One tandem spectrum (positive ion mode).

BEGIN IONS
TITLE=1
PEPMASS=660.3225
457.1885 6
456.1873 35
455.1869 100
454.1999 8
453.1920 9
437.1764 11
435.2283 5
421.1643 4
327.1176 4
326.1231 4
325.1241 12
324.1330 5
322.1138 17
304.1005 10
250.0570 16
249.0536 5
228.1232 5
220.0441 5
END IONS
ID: Tentative formulas, best first: C31H50NO14+, score 0.20. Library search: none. Retention time: 0.9 min.

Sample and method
Sample origin: Homo sapiens
Instrument: maXis
Preparation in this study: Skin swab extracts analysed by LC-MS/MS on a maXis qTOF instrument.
Sample metadata: material: skin swab extract
Project: skin swabs
MassIVE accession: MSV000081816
